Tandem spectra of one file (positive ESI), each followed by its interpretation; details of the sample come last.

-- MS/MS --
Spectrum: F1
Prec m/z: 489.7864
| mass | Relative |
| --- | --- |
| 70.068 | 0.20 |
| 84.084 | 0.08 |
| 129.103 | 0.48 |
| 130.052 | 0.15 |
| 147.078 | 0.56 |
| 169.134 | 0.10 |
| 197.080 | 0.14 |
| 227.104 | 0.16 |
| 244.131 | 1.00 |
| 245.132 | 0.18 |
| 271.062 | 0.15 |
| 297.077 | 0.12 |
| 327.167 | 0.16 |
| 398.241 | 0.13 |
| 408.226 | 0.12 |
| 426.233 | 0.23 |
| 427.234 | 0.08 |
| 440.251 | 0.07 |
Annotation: No formula scored well. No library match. It comes off at 3.4 min.

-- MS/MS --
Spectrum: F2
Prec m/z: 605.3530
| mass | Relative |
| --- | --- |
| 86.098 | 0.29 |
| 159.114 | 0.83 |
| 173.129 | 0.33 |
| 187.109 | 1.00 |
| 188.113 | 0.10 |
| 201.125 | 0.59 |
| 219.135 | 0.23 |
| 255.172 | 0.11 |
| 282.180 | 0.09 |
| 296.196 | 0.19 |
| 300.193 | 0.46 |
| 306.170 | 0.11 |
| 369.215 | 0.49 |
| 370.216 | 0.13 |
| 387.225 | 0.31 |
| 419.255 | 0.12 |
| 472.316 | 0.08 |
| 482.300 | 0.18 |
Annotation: [M+H]+ of C26H48N6O10; a weak lead is CC(C)CC(NC(=O)C(CO)NC(=O)C(CC(C)C)NC(=O)C(NC(=O)C(N)CO)C(C)C)C(=O)NC(CO)C(=O)O or something close to it. It comes off at 3.4 min.
Structure candidates for C26H48N6O10 [M+H]+, most likely first: CC(C)CC(NC(=O)C(CO)NC(=O)C(CC(C)C)NC(=O)C(NC(=O)C(N)CO)C(C)C)C(=O)NC(CO)C(=O)O, p=18%; something else, p=82%

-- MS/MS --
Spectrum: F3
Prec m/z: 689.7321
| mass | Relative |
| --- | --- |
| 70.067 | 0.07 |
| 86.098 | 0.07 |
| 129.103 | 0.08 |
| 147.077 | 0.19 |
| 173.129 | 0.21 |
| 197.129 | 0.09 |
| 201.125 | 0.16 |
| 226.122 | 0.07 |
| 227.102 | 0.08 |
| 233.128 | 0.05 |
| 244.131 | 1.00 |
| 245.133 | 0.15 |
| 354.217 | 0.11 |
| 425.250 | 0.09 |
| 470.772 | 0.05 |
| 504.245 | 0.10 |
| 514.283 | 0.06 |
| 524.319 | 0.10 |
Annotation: By mass alone: 147.077 C5H11N2O3+, 86.098 C5H12N+. No formula scored well. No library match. It comes off at 3.4 min.

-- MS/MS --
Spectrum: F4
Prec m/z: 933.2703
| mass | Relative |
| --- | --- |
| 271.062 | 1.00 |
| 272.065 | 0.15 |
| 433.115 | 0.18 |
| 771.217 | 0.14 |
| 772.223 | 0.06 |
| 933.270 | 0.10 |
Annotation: Likely formula C43H49O23 ([M]+, ion C43H49O23+). Class: Flavonoids. It comes off at 3.5 min.
Structure candidates, most likely first: COc1cc(C=CC(O)=[O+]CC2OC(OC3=Cc4c(cc(O)cc4OC4OC(CO)C(O)C(O)C4O)OC3=C3C=CC(=O)C=C3)C(OC3OC(CO)C(O)C(O)C3O)C(O)C2O)ccc1O as [M]+, p=7%; COc1cc(C=CC(=O)OCC2OC(OC3C(Oc4cc5c(OC6OC(CO)C(O)C(O)C6O)cc(=O)cc-5oc4-c4ccc(O)cc4)OC(CO)C(O)C3O)C(O)C(O)C2O)ccc1O as [M+H]+, p=4%; something else, p=89%

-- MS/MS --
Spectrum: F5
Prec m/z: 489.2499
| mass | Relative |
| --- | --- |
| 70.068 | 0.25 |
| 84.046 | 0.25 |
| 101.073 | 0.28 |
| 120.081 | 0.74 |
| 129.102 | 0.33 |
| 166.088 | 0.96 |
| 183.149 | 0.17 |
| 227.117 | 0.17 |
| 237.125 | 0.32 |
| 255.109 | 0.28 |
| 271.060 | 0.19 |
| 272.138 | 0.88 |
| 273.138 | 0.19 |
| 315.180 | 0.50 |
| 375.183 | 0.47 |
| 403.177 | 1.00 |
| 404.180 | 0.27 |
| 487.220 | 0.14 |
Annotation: By mass alone: 120.081 C8H10N+, 84.046 C4H6NO+. Possible markers: 120.081 (phenylalanine immonium), 84.046 (glutamate or glutamine fragment). No formula scored well. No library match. It comes off at 3.5 min.

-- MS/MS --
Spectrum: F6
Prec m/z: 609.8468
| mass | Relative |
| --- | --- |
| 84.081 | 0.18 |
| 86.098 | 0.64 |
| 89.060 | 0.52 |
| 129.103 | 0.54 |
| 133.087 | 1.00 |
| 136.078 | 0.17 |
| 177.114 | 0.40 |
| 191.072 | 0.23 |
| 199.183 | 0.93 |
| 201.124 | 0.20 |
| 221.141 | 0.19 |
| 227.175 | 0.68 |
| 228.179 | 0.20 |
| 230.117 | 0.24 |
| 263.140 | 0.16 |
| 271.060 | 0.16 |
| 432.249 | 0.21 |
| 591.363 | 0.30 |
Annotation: By mass alone: 89.060 C4H9O2+, 86.098 C5H12N+, 84.081 C5H10N+. Possible markers: 89.060 (polyethylene glycol unit), 86.098 (leucine or isoleucine immonium), 84.081 (lysine or pipecolate immonium). No formula scored well. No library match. It comes off at 3.5 min.

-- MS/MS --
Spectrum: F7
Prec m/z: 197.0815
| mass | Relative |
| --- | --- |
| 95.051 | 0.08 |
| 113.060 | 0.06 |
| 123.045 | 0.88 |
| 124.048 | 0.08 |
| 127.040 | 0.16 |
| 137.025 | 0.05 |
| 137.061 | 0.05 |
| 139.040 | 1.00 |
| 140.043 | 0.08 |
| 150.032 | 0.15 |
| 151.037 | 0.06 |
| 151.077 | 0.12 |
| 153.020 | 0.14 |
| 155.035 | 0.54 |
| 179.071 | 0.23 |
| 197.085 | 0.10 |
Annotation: Losses from the precursor: H2O to 179.071, C3H6 to 155.035, CH2O2 to 151.077. Tentatively 1-(2,4,6-trihydroxyphenyl)butan-1-one, CCCC(=O)c1c(O)cc(O)cc1O (C10H12O4, [M+H]+). Class: Organooxygen compounds. It comes off at 3.5 min.
Structure candidates for C10H12O4 [M+H]+, most likely first: 1-(2,4,6-trihydroxyphenyl)butan-1-one, CCCC(=O)c1c(O)cc(O)cc1O, p=53%; 2',4',5'-Trihydroxybutyrophenone, CCCC(=O)c1cc(O)c(O)cc1O, p=17%; 1-(2,3,5-trihydroxyphenyl)butan-1-one, CCCC(=O)c1cc(O)cc(O)c1O, p=3%; 1-(2,3,4-trihydroxyphenyl)butan-1-one, CCCC(=O)c1ccc(O)c(O)c1O, p=3%; something else, p=24%

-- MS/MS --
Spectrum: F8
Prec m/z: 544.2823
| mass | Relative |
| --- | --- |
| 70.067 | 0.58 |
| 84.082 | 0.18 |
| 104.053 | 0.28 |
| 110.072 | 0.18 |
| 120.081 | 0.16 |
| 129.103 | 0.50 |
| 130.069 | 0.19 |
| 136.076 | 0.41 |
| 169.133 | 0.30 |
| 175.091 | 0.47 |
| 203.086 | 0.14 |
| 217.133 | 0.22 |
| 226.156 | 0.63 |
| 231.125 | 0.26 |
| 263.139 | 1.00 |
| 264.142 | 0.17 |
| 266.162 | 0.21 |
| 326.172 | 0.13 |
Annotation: By mass alone: 120.081 C8H10N+, 84.082 C5H10N+. Possible markers: 120.081 (phenylalanine immonium), 84.082 (lysine or pipecolate immonium). No formula scored well. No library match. It comes off at 3.6 min.

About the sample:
Source given for the study: food metagenome
Mass spectrometer: maXis
Preparation in this study: Foods extracted in ethanol; C18 reversed-phase UHPLC on a Bruker maXis Impact, positive polarity LC-MS/MS.
Extract: ethanol
Method: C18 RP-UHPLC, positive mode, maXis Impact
Dose: 10x dilution
Material: food
Study: FOOD Project - Plate 1
MassIVE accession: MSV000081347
